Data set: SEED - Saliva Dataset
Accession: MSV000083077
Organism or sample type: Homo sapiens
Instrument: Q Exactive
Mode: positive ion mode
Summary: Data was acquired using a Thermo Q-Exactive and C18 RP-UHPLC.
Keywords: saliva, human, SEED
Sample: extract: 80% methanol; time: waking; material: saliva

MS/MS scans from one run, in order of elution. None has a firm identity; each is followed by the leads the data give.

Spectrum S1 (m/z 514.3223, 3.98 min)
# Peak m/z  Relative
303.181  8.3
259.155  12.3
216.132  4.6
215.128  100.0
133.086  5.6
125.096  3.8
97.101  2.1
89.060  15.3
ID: Likely formula C23H44O11 ([M+NH4]+, ion C23H48NO11+).
Structure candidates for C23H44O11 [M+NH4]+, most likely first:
- 0.15 O=C(O)CCCCCCCC(=O)OCCOCCOCCOCCOCCOCCOCCO (in silico)
- 0.07 O=C(CCCCCCCC(=O)OCCOCCOCCOCCO)OCCOCCOCCO (in silico)
- 0.78 other
Annotated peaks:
- 89.060 C4H9O2+
- 133.086 C6H13O3+
- 215.128 C11H19O4+
- 259.155 C13H23O5+

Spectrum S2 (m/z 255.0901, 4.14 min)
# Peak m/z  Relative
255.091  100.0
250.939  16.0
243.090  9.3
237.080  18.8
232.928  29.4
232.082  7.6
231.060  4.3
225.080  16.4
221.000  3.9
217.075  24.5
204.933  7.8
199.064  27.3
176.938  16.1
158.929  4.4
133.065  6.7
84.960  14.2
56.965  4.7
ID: Neutral losses: H2O to 237.080, CH2O to 225.080.

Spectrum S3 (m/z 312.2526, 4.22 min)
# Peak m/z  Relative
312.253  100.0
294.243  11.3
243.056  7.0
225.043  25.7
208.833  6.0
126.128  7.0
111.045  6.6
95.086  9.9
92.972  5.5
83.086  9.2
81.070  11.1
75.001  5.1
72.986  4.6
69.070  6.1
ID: Best ion formula, uncertain: C18H34NO3+.
Annotated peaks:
- 69.070 C5H9+
- 81.070 C6H9+
- 83.086 C6H11+
- 95.086 C7H11+
- 111.045 C6H7O2+
- 126.128 C8H16N+
- 294.243 C18H32NO2+
- 312.253 precursor

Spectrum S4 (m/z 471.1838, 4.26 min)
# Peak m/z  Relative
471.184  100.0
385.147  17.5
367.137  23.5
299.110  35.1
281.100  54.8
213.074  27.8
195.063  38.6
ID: Likely CC(O)CC(=O)OC(C)CC(=O)OC(C)CC(=O)OC(C)CC(=O)OC(C)CC(=O)O (C20H32O11, [M+Na]+). Class: Carboxylic acids and derivatives.
Structure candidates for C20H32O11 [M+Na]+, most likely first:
- 0.78 CC(O)CC(=O)OC(C)CC(=O)OC(C)CC(=O)OC(C)CC(=O)OC(C)CC(=O)O
- 0.22 other
Annotated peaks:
- 195.063 C8H12NaO4+
- 213.074 C8H14NaO5+
- 281.100 C12H18NaO6+
- 299.110 C12H20NaO7+
- 367.137 C16H24NaO8+
- 385.147 C16H26NaO9+
- 471.184 precursor

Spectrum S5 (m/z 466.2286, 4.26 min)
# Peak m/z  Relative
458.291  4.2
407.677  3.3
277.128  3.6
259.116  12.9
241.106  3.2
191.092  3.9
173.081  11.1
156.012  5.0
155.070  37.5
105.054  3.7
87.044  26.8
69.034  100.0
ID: Tentatively CC(O)CC(=O)OC(C)CC(=O)OC(C)CC(=O)OC(C)CC(=O)OC(C)CC(=O)O (C20H32O11, [M+NH4]+). Class: Carboxylic acids and derivatives.
Structure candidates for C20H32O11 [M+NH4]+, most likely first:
- 0.68 CC(O)CC(=O)OC(C)CC(=O)OC(C)CC(=O)OC(C)CC(=O)OC(C)CC(=O)O
- 0.32 other
Annotated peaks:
- 69.034 C4H5O+
- 87.044 C4H7O2+
- 155.070 C8H11O3+
- 173.081 C8H13O4+

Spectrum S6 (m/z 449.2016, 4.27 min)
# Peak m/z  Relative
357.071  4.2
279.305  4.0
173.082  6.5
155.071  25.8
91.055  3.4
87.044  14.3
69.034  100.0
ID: Likely CC(O)CC(=O)OC(C)CC(=O)OC(C)CC(=O)OC(C)CC(=O)OC(C)CC(=O)O (C20H32O11, [M+H]+).
Structure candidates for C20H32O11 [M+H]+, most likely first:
- 0.77 CC(O)CC(=O)OC(C)CC(=O)OC(C)CC(=O)OC(C)CC(=O)OC(C)CC(=O)O
- 0.23 other
Annotated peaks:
- 69.034 C4H5O+
- 87.044 C4H7O2+
- 155.071 C8H11O3+
- 173.082 C8H13O4+

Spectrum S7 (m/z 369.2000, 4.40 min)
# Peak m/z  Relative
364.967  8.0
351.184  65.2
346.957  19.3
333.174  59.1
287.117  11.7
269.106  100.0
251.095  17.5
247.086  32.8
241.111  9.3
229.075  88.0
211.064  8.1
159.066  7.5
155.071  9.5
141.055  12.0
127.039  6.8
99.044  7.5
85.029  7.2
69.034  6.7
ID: Small ions: 155.071 C8H11O3+, 141.055 C7H9O3+, 127.039 C6H7O3+, 99.044 C5H7O2+, 85.029 C4H5O2+, 69.034 C4H5O+.

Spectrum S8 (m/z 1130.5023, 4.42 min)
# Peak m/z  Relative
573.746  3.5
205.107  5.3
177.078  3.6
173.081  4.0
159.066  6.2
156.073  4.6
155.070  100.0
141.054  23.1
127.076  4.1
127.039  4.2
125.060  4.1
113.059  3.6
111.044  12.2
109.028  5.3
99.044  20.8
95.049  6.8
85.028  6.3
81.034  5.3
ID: Best ion formula, uncertain: C46H84NO30+. Another ion of the same compound would help confirm this.
Annotated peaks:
- 81.034 C5H5O+
- 85.028 C4H5O2+
- 95.049 C6H7O+
- 99.044 C5H7O2+
- 109.028 C6H5O2+
- 111.044 C6H7O2+
- 125.060 C7H9O2+
- 127.039 C6H7O3+
- 127.076 C7H11O2+
- 141.054 C7H9O3+
- 155.070 C8H11O3+
- 159.066 C7H11O4+
- 173.081 C8H13O4+
- 205.107 C9H17O5+

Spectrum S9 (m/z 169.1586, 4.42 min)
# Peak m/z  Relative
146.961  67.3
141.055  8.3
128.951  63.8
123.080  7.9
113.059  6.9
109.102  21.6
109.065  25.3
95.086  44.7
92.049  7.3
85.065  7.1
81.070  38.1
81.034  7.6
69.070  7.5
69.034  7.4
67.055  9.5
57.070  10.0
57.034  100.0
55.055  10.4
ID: Likely formula C11H20O ([M+H]+, ion C11H21O+).
Annotated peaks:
- 55.055 C4H7+
- 57.034 C3H5O+
- 57.070 C4H9+
- 67.055 C5H7+
- 69.034 C4H5O+
- 69.070 C5H9+
- 81.070 C6H9+
- 85.065 C5H9O+
- 95.086 C7H11+
- 109.102 C8H13+

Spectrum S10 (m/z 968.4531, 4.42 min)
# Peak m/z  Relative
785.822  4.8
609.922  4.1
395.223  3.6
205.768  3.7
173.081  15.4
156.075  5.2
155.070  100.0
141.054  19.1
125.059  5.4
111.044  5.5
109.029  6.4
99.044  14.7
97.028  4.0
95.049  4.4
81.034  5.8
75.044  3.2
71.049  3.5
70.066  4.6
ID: Small ions: 155.070 C8H11O3+, 141.054 C7H9O3+, 125.059 C7H9O2+, 111.044 C6H7O2+, 109.029 C6H5O2+, 99.044 C5H7O2+, 81.034 C5H5O+.

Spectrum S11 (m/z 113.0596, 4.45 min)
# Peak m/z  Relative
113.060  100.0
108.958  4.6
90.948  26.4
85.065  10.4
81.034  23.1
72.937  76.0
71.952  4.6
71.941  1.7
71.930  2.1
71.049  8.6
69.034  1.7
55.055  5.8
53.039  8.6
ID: Likely formula C6H8O2 ([M+H]+, ion C6H9O2+).

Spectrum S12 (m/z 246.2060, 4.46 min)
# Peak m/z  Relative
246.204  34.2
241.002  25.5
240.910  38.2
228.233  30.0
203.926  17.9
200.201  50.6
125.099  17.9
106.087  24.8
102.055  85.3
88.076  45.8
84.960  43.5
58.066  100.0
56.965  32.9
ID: Likely formula C13H27NO3 ([M+H]+, ion C13H28NO3+). Class: Carboxylic acids and derivatives.
Annotated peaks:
- 58.066 C3H8N+
- 88.076 C4H10NO+
- 102.055 C4H8NO2+
- 106.087 C4H12NO2+
- 200.201 C12H26NO+
- 246.204 precursor

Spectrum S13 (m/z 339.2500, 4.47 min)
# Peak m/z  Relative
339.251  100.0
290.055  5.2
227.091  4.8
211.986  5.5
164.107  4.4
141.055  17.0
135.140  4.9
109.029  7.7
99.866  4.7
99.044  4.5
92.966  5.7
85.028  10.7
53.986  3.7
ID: Best ion formula, uncertain: C18H36NaO4+. This scan alone may not settle the call.

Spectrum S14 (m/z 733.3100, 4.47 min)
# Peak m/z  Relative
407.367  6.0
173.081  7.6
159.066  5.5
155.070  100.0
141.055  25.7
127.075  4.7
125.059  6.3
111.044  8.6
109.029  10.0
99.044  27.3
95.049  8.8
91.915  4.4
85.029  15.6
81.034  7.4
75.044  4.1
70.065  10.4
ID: Small ions: 155.070 C8H11O3+, 141.055 C7H9O3+, 111.044 C6H7O2+, 109.029 C6H5O2+, 99.044 C5H7O2+, 95.049 C6H7O+, 85.029 C4H5O2+, 81.034 C5H5O+, 70.065 C4H8N+.

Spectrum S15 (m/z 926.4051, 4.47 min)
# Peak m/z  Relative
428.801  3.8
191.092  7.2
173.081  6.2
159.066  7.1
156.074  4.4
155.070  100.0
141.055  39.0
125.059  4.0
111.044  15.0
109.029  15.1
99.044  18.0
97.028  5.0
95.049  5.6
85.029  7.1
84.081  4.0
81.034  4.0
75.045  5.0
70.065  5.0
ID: Small ions: 159.066 C7H11O4+, 155.070 C8H11O3+, 141.055 C7H9O3+, 111.044 C6H7O2+, 109.029 C6H5O2+, 99.044 C5H7O2+, 95.049 C6H7O+, 85.029 C4H5O2+, 75.045 C3H7O2+.

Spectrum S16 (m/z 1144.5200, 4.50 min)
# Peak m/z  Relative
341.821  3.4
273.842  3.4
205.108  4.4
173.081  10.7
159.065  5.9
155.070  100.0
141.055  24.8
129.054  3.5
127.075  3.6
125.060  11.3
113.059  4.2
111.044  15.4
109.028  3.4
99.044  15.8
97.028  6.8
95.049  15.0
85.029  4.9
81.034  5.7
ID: Small ions: 173.081 C8H13O4+, 155.070 C8H11O3+, 141.055 C7H9O3+, 125.060 C7H9O2+, 111.044 C6H7O2+, 99.044 C5H7O2+, 97.028 C5H5O2+, 95.049 C6H7O+, 81.034 C5H5O+.

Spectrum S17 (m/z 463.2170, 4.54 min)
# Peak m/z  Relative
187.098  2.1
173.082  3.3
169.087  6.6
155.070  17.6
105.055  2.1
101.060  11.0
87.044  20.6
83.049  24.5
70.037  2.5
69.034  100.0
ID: Best ion formula, uncertain: C21H35O11+.
Annotated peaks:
- 69.034 C4H5O+
- 83.049 C5H7O+
- 87.044 C4H7O2+
- 101.060 C5H9O2+
- 155.070 C8H11O3+
- 169.087 C9H13O3+

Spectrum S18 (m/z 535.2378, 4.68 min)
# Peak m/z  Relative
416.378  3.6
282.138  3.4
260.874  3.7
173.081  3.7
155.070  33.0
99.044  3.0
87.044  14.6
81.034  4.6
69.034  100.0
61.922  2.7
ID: Likely CC(O)CC(=O)OC(C)CC(=O)OC(C)CC(=O)OC(C)CC(=O)OC(C)CC(=O)OC(C)CC(=O)O (C24H38O13, [M+H]+).
Structure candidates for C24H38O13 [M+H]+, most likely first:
- 0.73 CC(O)CC(=O)OC(C)CC(=O)OC(C)CC(=O)OC(C)CC(=O)OC(C)CC(=O)OC(C)CC(=O)O
- 0.27 other
Annotated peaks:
- 69.034 C4H5O+
- 81.034 C5H5O+
- 87.044 C4H7O2+
- 155.070 C8H11O3+

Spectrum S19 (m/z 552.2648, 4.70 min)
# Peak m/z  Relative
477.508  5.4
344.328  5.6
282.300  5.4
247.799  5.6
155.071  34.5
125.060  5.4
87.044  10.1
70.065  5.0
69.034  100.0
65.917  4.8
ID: Likely CC(O)CC(=O)OC(C)CC(=O)OC(C)CC(=O)OC(C)CC(=O)OC(C)CC(=O)OC(C)CC(=O)O (C24H38O13, [M+NH4]+).
Structure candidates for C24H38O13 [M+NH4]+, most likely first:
- 0.76 CC(O)CC(=O)OC(C)CC(=O)OC(C)CC(=O)OC(C)CC(=O)OC(C)CC(=O)OC(C)CC(=O)O
- 0.24 other
Annotated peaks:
- 69.034 C4H5O+
- 87.044 C4H7O2+
- 125.060 C7H9O2+
- 155.071 C8H11O3+

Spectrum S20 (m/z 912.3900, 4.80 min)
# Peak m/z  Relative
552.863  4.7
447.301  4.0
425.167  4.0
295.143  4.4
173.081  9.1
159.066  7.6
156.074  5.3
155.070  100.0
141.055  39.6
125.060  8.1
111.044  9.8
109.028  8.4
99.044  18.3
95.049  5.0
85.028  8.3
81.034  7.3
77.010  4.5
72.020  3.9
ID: Small ions: 173.081 C8H13O4+, 159.066 C7H11O4+, 155.070 C8H11O3+, 141.055 C7H9O3+, 125.060 C7H9O2+, 111.044 C6H7O2+, 109.028 C6H5O2+, 99.044 C5H7O2+, 95.049 C6H7O+, 85.028 C4H5O2+, 81.034 C5H5O+.

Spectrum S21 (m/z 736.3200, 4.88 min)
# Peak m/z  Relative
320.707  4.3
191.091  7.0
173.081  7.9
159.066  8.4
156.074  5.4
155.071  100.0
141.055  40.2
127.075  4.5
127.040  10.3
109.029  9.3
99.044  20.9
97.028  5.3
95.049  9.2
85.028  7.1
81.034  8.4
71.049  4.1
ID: Formula candidates: C36H50NO15+ 0.12. Small ions: 173.081 C8H13O4+, 155.071 C8H11O3+, 141.055 C7H9O3+, 127.040 C6H7O3+, 109.029 C6H5O2+, 99.044 C5H7O2+, 97.028 C5H5O2+, 95.049 C6H7O+, 85.028 C4H5O2+, 81.034 C5H5O+.

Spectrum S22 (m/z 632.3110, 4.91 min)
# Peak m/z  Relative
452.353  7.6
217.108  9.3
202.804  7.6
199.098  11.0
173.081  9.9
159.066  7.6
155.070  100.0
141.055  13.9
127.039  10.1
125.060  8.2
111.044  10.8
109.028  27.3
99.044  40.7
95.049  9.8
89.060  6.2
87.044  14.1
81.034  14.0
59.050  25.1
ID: Best ion formula, uncertain: C26H50NO16+.
Annotated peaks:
- 59.050 C3H7O+
- 81.034 C5H5O+
- 87.044 C4H7O2+
- 89.060 C4H9O2+
- 95.049 C6H7O+
- 99.044 C5H7O2+
- 109.028 C6H5O2+
- 111.044 C6H7O2+
- 125.060 C7H9O2+
- 127.039 C6H7O3+
- 141.055 C7H9O3+
- 155.070 C8H11O3+
- 159.066 C7H11O4+
- 173.081 C8H13O4+
- 199.098 C10H15O4+
- 217.108 C10H17O5+

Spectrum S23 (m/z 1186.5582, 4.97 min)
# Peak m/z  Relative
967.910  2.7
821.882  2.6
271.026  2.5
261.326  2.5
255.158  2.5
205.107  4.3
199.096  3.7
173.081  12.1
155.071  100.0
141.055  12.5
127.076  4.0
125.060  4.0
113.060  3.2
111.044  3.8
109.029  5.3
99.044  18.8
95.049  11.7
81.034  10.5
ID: Small ions: 173.081 C8H13O4+, 155.071 C8H11O3+, 141.055 C7H9O3+, 109.029 C6H5O2+, 99.044 C5H7O2+, 95.049 C6H7O+, 81.034 C5H5O+.

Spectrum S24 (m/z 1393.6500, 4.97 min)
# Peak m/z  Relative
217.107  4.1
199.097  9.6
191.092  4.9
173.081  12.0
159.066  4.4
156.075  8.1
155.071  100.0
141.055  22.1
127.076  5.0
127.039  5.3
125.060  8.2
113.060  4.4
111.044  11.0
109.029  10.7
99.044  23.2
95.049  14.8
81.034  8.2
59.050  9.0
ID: Small ions: 173.081 C8H13O4+, 155.071 C8H11O3+, 141.055 C7H9O3+, 127.076 C7H11O2+, 127.039 C6H7O3+, 125.060 C7H9O2+, 111.044 C6H7O2+, 109.029 C6H5O2+, 99.044 C5H7O2+, 95.049 C6H7O+, 81.034 C5H5O+, 59.050 C3H7O+.

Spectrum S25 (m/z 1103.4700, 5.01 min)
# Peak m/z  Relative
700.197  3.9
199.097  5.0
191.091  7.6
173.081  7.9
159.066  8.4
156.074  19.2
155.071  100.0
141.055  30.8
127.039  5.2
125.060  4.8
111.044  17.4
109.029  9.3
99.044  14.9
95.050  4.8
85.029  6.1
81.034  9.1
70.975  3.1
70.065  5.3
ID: Small ions: 173.081 C8H13O4+, 159.066 C7H11O4+, 155.071 C8H11O3+, 141.055 C7H9O3+, 127.039 C6H7O3+, 111.044 C6H7O2+, 109.029 C6H5O2+, 99.044 C5H7O2+, 85.029 C4H5O2+, 81.034 C5H5O+, 70.065 C4H8N+.
